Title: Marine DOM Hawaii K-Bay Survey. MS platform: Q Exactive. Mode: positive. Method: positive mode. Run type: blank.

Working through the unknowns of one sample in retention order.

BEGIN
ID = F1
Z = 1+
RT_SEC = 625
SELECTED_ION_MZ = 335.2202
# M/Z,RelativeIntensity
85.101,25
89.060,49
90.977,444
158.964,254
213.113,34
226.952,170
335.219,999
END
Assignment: Unknown.

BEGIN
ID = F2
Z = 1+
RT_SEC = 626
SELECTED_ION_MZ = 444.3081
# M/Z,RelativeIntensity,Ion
83.086,177,C6H11+
89.060,30,
90.977,40,
98.984,98,H4O4P+
101.096,261,C6H13O+
102.099,30,
125.000,35,
133.085,12,
143.010,118,C2H8O5P+
199.073,999,C6H16O5P+
200.076,83,
225.089,25,
243.099,32,
299.161,812,C12H28O6P+
300.164,156,
315.179,24,
399.250,400,C18H40O7P+ (loss of C2H7N)
400.254,106,
END
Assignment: Ion C20H47NO7P+, likely [M+NH4]+ of C20H43O7P; structure open.
Chance of each structure for C20H43O7P [M+NH4]+: 0.10 CCCCCCOCCOP(=O)(OCCOCCCC)OCCOCCCC (in silico) | 0.90 not listed

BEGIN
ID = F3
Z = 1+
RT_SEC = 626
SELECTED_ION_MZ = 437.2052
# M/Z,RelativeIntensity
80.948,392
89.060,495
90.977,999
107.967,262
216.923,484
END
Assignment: Tentative composition C18H39KO7P+. Another ion of the same compound would help confirm this.
